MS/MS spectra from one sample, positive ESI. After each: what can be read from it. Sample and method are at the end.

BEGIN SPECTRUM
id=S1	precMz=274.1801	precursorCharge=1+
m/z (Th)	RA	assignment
57.0705	0.28	C4H9+
67.0548	0.26	C5H7+
68.0937	0.08
70.0659	0.07	C4H8N+
88.0761	0.18	C4H10NO+
106.0864	0.12	C4H12NO2+
121.0649	1.00	C8H9O+
135.0290	0.07
158.0723	0.16	C11H10O+•
166.1229	0.11	C10H16NO+
173.0965	0.48	C12H13O+
175.1127	0.09	C12H15O+ loss of C5H9NO
192.1393	0.08	C12H18NO+ loss of C5H6O
201.0915	0.15	C13H13O2+ loss of C4H11N
256.2623	0.08
274.1808	0.53	C17H24NO2+ (precursor)
END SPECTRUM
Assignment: C17H24NO2+; most likely C17H23NO2 as [M+H]+. No structure assigned. Class: Phenol ethers. (p = 0.76). Retention 9.2 min.
Possible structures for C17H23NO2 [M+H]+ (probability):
- 6-(4-methoxyphenyl)-N-(2-methylpropyl)hexa-3,5-dienamide, COc1ccc(C=CC=CCC(=O)NCC(C)C)cc1 0.39
- none of these 0.61

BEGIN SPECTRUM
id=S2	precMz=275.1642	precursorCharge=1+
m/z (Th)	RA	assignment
57.0709	0.05	C4H9+
85.1019	0.12	C6H13+
93.0702	0.05	C7H9+
98.0241	0.39
119.0857	0.07	C9H11+
145.1009	0.05	C11H13+
159.1178	0.07	C12H15+
161.0965	0.04	C11H13O+
173.1326	0.06	C13H17+
182.1174	0.15
187.1113	0.06
187.1494	0.05	C14H19+ loss of C3H4O3
201.1269	0.06
215.1432	0.05	C15H19O+ loss of C2H4O2
219.1012	0.19	C13H15O3+ loss of C4H8
219.8804	0.16
229.1583	0.06	C16H21O+ loss of CH2O2
275.1647	1.00	C17H23O3+ (precursor)
END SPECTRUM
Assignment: Tentative composition C17H23O3+. (p = 0.68). Retention 9.2 min.
Possible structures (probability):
- C=C1CCC=C(CO)C(=O)CC2C1CC2(C)COC(C)=O as [M+H-H2O]+ 0.17
- COC(=O)CCc1c(C)cc2c(c1C)CC(C)(C)C2=O as [M+H]+ 0.06
- none of these 0.77

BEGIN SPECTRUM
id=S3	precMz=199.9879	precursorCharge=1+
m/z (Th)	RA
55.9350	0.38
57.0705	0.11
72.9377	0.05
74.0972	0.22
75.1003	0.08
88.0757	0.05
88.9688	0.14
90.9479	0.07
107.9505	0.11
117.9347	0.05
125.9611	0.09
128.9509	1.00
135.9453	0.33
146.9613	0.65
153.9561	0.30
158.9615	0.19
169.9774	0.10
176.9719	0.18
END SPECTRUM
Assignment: Likely inorganic or metal-containing ion. (p = 0.80). Retention 9.2 min.

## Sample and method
Source given for the study: environmental samples
MS platform: Q Exactive
Study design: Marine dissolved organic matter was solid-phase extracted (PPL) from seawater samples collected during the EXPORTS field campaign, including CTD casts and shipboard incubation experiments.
Run details: method: LC-MS/MS positive mode, Q Exactive; setting: shipboard incubation experiment; material: seawater dissolved organic matter (PPL extract)
Dataset: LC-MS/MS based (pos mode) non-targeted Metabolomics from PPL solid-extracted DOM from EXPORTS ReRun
